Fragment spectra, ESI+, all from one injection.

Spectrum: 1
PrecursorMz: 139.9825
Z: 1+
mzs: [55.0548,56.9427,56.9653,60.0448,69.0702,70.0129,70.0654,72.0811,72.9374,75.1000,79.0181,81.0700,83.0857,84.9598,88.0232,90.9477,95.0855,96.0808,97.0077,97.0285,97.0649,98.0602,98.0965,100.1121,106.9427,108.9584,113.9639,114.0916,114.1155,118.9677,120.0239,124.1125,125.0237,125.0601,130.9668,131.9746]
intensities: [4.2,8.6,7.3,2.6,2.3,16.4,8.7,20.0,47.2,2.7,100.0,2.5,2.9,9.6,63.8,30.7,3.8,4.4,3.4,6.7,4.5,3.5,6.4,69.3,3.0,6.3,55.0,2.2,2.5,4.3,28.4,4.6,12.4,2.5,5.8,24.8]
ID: Likely inorganic or metal-containing ion. Estimated probability 0.80. tR 13 s.

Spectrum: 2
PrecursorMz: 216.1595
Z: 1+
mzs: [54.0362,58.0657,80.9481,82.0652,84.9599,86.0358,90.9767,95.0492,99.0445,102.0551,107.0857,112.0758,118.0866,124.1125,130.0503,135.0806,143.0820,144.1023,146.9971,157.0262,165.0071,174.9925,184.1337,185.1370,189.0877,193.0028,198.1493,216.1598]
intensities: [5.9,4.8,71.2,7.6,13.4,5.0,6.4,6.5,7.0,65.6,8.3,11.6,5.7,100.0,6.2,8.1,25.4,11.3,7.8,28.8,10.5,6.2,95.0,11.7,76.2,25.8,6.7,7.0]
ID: C11H22NO3+; most likely C11H21NO3 as [M+H]+. No structure assigned. Estimated probability 0.80. tR 69 s.
Assigned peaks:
- 58.0657: C3H8N+
- 82.0652: C5H8N+
- 95.0492: C6H7O+
- 99.0445: C5H7O2+
- 102.0551: C4H8NO2+
- 107.0857: C8H11+
- 112.0758: C6H10NO+
- 118.0866: C5H12NO2+ loss of C6H10O
- 124.1125: C8H14N+ loss of C3H8O3
- 130.0503: C5H8NO3+ loss of C6H14
- 135.0806: C9H11O+ loss of C2H11NO2
- 144.1023: C7H14NO2+ loss of C4H8O
- 184.1337: C10H18NO2+ loss of CH4O
- 198.1493: C11H20NO2+ loss of H2O
- 216.1598: C11H22NO3+ precursor

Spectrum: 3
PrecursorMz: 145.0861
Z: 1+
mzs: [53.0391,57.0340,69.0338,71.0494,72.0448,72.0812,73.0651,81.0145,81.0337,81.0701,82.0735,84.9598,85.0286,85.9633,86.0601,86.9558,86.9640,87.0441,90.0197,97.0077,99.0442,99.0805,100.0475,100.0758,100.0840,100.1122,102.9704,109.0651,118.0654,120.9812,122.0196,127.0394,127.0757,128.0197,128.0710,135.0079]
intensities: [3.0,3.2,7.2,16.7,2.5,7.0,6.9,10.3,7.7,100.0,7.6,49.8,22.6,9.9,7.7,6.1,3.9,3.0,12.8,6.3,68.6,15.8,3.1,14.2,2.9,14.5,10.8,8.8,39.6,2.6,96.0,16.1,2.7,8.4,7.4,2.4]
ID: C7H13O3+; most likely C7H12O3 as [M+H]+. No structure assigned. Much of the strong signal is not assigned to this ion. tR 84 s.

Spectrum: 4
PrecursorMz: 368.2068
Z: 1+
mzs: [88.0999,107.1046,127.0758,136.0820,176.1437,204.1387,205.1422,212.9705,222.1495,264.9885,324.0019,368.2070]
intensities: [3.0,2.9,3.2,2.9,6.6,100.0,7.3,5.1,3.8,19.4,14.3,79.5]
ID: Ranked ion formulas (unconfirmed): C19H30NO6+ 0.33. tR 121 s.

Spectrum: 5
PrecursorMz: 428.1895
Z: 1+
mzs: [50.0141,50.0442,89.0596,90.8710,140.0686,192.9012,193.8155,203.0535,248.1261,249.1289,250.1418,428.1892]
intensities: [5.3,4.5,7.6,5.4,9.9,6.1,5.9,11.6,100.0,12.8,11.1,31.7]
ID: C18H31NNaO9+; most likely C18H31NO9 as [M+Na]+. No structure assigned. Estimated probability 0.88. tR 128 s.
Assigned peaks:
- 89.0596: C4H9O2+
- 140.0686: C5H11NNaO2+
- 203.0535: C6H12NaO6+
- 248.1261: C12H19NNaO3+
- 250.1418: C12H21NNaO3+
- 428.1892: C18H31NNaO9+ precursor

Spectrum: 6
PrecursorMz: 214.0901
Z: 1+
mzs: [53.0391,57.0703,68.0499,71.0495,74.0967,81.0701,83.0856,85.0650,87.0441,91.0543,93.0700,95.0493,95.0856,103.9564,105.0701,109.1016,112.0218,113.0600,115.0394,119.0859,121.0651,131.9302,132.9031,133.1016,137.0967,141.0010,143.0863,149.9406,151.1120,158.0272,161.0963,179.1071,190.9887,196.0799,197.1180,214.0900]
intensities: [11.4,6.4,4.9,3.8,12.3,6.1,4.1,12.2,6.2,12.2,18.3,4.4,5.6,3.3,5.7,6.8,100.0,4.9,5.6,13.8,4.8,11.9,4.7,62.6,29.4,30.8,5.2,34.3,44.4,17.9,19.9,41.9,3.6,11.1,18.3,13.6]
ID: Tentative composition C10H16NO2S+. Estimated probability 0.63. tR 139 s.
Assigned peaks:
- 53.0391: C4H5+
- 57.0703: C4H9+
- 68.0499: C4H6N+
- 74.0967: C4H12N+
- 81.0701: C6H9+
- 83.0856: C6H11+
- 85.0650: C5H9O+
- 87.0441: C4H7O2+
- 91.0543: C7H7+
- 93.0700: C7H9+
- 95.0493: C6H7O+
- 95.0856: C7H11+
- 105.0701: C8H9+
- 109.1016: C8H13+
- 112.0218: C5H6NS+
- 113.0600: C6H9O2+
- 119.0859: C9H11+ loss of CH5NO2S
- 121.0651: C8H9O+ loss of C2H7NOS
- 133.1016: C10H13+ loss of H3NO2S
- 137.0967: C9H13O+ loss of CH3NOS
- 141.0010: C6H5O2S+ loss of C4H11N
- 151.1120: C10H15O+ loss of HNOS
- 158.0272: C6H8NO2S+ loss of C4H8
- 196.0799: C10H14NOS+ loss of H2O
- 214.0900: C10H16NO2S+ precursor

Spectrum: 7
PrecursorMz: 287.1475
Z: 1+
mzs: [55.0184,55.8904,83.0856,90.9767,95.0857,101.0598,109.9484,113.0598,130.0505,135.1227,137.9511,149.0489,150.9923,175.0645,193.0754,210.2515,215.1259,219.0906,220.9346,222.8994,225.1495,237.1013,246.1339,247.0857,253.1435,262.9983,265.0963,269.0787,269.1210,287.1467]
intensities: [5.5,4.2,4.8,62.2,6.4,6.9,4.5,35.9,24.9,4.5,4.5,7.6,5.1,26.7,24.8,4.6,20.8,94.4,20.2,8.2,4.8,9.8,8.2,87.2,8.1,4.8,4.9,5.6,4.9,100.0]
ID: Low-mass fragments fit 113.0598 C6H9O2+, 101.0598 C5H9O2+, 95.0857 C7H11+, 83.0856 C6H11+, 55.0184 C3H3O+. tR 145 s.

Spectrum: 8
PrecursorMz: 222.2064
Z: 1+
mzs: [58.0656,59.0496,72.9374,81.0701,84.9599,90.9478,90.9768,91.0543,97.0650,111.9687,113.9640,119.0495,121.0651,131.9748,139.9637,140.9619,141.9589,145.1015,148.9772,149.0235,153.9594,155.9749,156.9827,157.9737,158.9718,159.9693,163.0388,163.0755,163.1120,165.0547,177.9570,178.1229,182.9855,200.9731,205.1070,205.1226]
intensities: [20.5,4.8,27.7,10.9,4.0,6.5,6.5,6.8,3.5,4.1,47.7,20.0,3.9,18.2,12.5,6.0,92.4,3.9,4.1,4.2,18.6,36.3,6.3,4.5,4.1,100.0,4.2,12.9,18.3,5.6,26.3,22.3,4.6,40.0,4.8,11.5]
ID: No confident match or formula. tR 166 s.

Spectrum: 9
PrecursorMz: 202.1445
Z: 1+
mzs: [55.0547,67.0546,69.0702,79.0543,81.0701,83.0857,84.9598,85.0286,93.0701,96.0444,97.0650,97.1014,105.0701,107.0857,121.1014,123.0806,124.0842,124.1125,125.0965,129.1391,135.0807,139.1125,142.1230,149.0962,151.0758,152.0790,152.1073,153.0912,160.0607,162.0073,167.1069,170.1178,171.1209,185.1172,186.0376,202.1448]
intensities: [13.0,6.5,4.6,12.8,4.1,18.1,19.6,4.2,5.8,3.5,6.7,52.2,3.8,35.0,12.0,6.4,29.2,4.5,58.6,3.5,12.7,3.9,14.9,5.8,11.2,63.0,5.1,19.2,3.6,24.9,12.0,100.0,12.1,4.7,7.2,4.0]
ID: C10H20NO3+; most likely C10H19NO3 as [M+H]+. No structure assigned. Estimated probability 0.72. tR 170 s.
Candidates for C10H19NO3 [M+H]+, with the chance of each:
- methyl 9-amino-9-oxononanoate, COC(=O)CCCCCCCC(N)=O (27%)
- something else (73%)
Assigned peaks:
- 55.0547: C4H7+
- 67.0546: C5H7+
- 69.0702: C5H9+
- 79.0543: C6H7+
- 81.0701: C6H9+
- 83.0857: C6H11+
- 85.0286: C4H5O2+
- 93.0701: C7H9+
- 97.0650: C6H9O+
- 97.1014: C7H13+
- 107.0857: C8H11+ loss of C2H9NO3
- 121.1014: C9H13+ loss of CH7NO3
- 123.0806: C8H11O+ loss of C2H9NO2
- 124.1125: C8H14N+ loss of C2H6O3
- 125.0965: C8H13O+ loss of C2H7NO2
- 135.0807: C9H11O+ loss of CH9NO2
- 142.1230: C8H16NO+ loss of C2H4O2
- 149.0962: C10H13O+ loss of 2 H2O + NH3
- 152.1073: C9H14NO+ loss of CH6O2
- 153.0912: C9H13O2+ loss of CH7NO
- 167.1069: C10H15O2+ loss of H2O + NH3
- 170.1178: C9H16NO2+ loss of CH4O
- 185.1172: C10H17O3+ loss of NH3
- 202.1448: C10H20NO3+ precursor

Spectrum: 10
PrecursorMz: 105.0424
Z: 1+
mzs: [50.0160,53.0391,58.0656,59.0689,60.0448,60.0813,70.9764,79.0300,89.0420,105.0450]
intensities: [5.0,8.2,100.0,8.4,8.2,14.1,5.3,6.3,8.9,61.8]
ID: Low-mass fragments fit 60.0448 C2H6NO+, 53.0391 C4H5+. tR 229 s.

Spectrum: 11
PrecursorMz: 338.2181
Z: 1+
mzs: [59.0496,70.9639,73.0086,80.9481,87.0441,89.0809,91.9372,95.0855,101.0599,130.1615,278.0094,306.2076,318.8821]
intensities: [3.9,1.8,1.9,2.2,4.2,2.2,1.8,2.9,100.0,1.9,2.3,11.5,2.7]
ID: Tentative composition C15H32NO7+. Estimated probability 0.63. tR 236 s.
Candidates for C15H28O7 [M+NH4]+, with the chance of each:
- 2-[2-[2-(2-acetyloxypropoxy)propoxy]propoxy]ethyl acetate, CC(=O)OCCOCC(C)OCC(C)OCC(C)OC(C)=O (14%)
- something else (86%)
Assigned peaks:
- 87.0441: C4H7O2+
- 101.0599: C5H9O2+

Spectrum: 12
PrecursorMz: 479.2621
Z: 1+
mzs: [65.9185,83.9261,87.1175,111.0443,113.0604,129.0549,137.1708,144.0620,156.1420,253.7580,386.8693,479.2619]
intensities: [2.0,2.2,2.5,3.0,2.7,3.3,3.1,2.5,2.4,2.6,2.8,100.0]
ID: Tentative composition C24H40NaO8+. tR 241 s.

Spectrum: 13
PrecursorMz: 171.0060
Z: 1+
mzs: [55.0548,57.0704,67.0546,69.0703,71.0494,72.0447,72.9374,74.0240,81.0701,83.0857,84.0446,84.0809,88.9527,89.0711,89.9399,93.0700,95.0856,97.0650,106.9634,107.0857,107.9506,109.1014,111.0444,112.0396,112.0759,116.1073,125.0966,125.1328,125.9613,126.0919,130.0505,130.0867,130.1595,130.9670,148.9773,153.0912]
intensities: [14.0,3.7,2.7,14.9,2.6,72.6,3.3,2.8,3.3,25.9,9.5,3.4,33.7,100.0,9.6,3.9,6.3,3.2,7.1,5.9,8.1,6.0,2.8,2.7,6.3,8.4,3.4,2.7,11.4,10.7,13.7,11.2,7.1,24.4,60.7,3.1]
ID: No confident match or formula. tR 247 s.

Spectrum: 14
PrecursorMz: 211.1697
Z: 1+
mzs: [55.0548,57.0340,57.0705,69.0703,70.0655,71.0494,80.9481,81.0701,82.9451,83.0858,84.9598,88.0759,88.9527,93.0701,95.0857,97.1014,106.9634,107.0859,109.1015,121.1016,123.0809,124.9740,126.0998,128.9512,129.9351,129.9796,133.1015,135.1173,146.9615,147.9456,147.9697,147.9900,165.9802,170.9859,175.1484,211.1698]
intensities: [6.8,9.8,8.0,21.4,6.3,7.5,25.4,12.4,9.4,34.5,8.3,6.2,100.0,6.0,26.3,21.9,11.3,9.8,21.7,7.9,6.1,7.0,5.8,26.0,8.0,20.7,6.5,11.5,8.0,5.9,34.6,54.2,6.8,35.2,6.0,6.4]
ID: The ion is C13H23O2+. Much of the strong signal is not assigned to this ion. tR 274 s.

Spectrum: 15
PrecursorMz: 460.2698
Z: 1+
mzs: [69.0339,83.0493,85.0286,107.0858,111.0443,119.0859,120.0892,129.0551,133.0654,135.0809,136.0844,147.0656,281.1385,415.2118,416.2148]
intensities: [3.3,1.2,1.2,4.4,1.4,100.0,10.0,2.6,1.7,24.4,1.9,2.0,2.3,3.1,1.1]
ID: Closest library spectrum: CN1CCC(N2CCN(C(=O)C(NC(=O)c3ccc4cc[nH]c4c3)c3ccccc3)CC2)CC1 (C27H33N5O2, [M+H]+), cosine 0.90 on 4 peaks; too weak to name it. Low-mass fragments fit 135.0809 C9H11O+, 119.0859 C9H11+. tR 289 s.

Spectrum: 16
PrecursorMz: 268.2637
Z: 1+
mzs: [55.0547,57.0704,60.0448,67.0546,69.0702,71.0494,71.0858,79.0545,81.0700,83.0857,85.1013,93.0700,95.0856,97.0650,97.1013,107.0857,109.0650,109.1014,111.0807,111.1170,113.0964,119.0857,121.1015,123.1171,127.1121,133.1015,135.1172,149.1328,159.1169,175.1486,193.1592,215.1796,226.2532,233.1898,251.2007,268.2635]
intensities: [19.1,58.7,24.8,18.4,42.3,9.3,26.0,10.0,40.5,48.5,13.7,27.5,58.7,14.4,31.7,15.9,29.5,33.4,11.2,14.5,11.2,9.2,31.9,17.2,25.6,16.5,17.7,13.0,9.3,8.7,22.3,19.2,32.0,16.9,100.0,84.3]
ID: C17H34NO+; most likely C17H33NO as [M+H]+. No structure assigned. Estimated probability 0.75. tR 302 s.
Assigned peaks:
- 55.0547: C4H7+
- 57.0704: C4H9+
- 60.0448: C2H6NO+
- 67.0546: C5H7+
- 69.0702: C5H9+
- 71.0494: C4H7O+
- 71.0858: C5H11+
- 79.0545: C6H7+
- 81.0700: C6H9+
- 83.0857: C6H11+
- 85.1013: C6H13+
- 93.0700: C7H9+
- 95.0856: C7H11+
- 97.0650: C6H9O+
- 97.1013: C7H13+
- 107.0857: C8H11+
- 109.0650: C7H9O+
- 109.1014: C8H13+
- 111.0807: C7H11O+
- 111.1170: C8H15+
- 113.0964: C7H13O+
- 119.0857: C9H11+
- 121.1015: C9H13+
- 123.1171: C9H15+
- 127.1121: C8H15O+
- 133.1015: C10H13+
- 135.1172: C10H15+
- 226.2532: C15H32N+ loss of C2H2O
- 268.2635: C17H34NO+ precursor

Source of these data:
Organism or sample type: Mus musculus
Instrument: Q Exactive
Time: 10 weeks
Material: blood plasma
Dataset: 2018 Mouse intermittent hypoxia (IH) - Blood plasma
Tags: intermittent hypoxia, Blood plasma
